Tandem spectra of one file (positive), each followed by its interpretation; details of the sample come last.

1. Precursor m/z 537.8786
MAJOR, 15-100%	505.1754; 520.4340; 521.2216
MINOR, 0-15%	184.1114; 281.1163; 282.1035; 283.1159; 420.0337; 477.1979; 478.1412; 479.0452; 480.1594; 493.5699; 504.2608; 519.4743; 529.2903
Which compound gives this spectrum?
Likely inorganic or metal-containing ion. This scan alone may not settle the call. Estimated probability 0.78. RT 26.2 min.

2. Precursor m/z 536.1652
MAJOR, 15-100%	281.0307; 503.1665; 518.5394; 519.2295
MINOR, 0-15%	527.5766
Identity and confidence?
Likely siloxane background ion. This scan alone may not settle the call. Estimated probability 0.93. RT 27.5 min.

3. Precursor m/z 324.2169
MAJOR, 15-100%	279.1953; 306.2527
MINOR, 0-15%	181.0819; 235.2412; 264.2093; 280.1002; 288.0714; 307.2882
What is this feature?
Best ion formula, uncertain: C18H30NO4+. Estimated probability 0.89. RT 25.8 min.
Peak assignments: 264.2093 C17H28O2+•; 279.1953 C17H27O3+

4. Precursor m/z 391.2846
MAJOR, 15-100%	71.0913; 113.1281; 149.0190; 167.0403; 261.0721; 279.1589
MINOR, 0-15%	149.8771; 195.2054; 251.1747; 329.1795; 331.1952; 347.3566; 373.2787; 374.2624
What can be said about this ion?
Ion C24H39O4+, likely [M+H]+ of C24H38O4; structure open. Much of the strong signal is not assigned to this ion. RT 25.8 min.

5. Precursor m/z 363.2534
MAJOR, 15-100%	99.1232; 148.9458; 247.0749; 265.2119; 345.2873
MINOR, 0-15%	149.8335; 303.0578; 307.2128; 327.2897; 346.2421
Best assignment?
Ion formula C22H35O4+; adduct and structure open. This scan alone may not settle the call. Much of the strong signal is not assigned to this ion. RT 27.8 min.

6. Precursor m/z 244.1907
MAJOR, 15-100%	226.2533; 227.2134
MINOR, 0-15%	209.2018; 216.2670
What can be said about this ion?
Ion formula C13H26NO3+; adduct and structure open. This scan alone may not settle the call. Much of the strong signal is not assigned to this ion. RT 26.3 min.

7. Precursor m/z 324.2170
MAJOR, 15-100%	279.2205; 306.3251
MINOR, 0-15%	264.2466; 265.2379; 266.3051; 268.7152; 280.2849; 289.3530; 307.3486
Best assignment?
Best ion formula, uncertain: C18H30NO4+. Estimated probability 0.74. RT 26.9 min.
Peak assignments: 279.2205 C17H29NO2+•

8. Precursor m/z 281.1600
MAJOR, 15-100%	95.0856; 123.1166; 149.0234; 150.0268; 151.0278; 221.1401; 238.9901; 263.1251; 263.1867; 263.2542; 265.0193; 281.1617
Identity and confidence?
Losses from the precursor: C2H4O2 to 221.1401. RT 27.4 min.

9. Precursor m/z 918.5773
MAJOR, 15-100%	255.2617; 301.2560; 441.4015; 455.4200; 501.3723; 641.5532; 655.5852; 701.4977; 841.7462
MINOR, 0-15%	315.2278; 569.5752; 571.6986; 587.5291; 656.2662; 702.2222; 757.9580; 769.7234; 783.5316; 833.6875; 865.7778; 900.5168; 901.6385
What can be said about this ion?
Best ion formula, uncertain: C47H84NO16+. RT 26.8 min.

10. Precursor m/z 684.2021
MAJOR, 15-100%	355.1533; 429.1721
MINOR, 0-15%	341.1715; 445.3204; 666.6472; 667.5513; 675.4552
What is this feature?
Likely siloxane background ion. This scan alone may not settle the call. Estimated probability 0.93. RT 28.6 min.

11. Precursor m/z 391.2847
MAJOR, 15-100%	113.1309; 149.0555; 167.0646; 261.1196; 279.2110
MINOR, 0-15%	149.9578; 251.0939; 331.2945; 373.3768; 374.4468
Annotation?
Best ion formula, uncertain: C24H39O4+. Much of the strong signal is not assigned to this ion. RT 28.0 min.

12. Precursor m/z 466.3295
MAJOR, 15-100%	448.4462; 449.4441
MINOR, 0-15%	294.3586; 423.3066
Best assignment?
Ion formula C23H49NO6P+; adduct and structure open. This scan alone may not settle the call. Much of the strong signal is not assigned to this ion. RT 26.4 min.

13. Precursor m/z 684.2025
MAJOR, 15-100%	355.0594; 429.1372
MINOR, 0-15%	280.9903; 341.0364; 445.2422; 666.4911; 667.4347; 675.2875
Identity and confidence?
Likely siloxane background ion. This scan alone may not settle the call. Estimated probability 0.93. RT 27.5 min.

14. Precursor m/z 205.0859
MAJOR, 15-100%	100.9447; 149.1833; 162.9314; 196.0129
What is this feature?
Best ion formula, uncertain: C12H13O3+. RT 27.8 min.

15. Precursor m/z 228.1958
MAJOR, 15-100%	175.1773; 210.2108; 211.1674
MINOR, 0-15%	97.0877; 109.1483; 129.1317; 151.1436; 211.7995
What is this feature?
Ion formula C13H26NO2+; adduct and structure open. This scan alone may not settle the call. RT 27.6 min.

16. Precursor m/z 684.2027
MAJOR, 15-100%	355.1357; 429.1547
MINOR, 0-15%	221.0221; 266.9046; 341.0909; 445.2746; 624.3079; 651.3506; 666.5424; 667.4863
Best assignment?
Likely siloxane background ion. This scan alone may not settle the call. Estimated probability 0.93. RT 26.4 min.

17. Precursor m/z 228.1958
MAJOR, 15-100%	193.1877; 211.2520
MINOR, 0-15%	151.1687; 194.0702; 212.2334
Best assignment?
Best ion formula, uncertain: C13H26NO2+. Much of the strong signal is not assigned to this ion. RT 26.1 min.

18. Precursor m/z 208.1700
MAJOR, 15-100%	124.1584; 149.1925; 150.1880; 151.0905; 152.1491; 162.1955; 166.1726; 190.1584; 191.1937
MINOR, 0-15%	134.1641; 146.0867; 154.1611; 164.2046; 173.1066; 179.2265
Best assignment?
Best ion formula, uncertain: C13H22NO+. Much of the strong signal is not assigned to this ion. RT 27.1 min.

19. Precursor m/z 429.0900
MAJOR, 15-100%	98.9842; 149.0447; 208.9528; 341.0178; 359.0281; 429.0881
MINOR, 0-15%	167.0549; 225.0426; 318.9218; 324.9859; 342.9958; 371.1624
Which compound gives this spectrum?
Likely siloxane background ion. Estimated probability 0.95. RT 28.7 min.

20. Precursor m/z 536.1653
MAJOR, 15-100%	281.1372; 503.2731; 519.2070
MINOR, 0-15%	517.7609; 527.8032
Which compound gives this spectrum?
Likely siloxane background ion. This scan alone may not settle the call. Estimated probability 0.93. RT 28.6 min.

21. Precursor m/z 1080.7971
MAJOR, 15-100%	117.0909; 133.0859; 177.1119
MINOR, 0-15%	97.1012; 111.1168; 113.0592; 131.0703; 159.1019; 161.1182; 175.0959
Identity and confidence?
Ion C54H114NO19+, likely [M+NH4]+ of C54H110O19; structure open. Class: Organooxygen compounds. Estimated probability 0.89. RT 28.6 min.
Candidates for C54H110O19 [M+NH4]+, with the chance of each: CCCCCCCCCCCCCCCCCCOCCOCCOCCOCCOCCOCCOCCOCCOCCOCCOCCOCCOCCOCCOCCOCCOCCOCCO, p=0.50; something else, p=0.50
Peak assignments: 97.1012 C7H13+; 111.1168 C8H15+; 117.0909 C6H13O2+; 131.0703 C6H11O3+; 133.0859 C6H13O3+; 177.1119 C8H17O4+

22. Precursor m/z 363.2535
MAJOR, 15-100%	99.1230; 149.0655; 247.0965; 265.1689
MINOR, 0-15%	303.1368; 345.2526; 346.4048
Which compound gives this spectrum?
Best ion formula, uncertain: C22H35O4+. This scan alone may not settle the call. Much of the strong signal is not assigned to this ion. RT 26.5 min.

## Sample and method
Source: Mus musculus; MERS coronavirus
Instrument: LTQ Orbitrap Velos
Study design: Lipidomics of lungs from hDPP4 transgenic mice infected with mouse-adapted icMERS-CoV at two doses, compared with mock-infected controls, sampled on days 2, 4 and 7. The study is part of a multi-omics compendium of host responses to viral infection.
Sample metadata: strain: C57BL/6J-hDPP4; material: lung; method: lipidomics LC-MS/MS positive mode, LTQ Orbitrap Velos, HSS T3; time: day 7; treatment: icMERS-CoV MA1 infection, 5x10^4 pfu; dose: 5x10^4 pfu
Data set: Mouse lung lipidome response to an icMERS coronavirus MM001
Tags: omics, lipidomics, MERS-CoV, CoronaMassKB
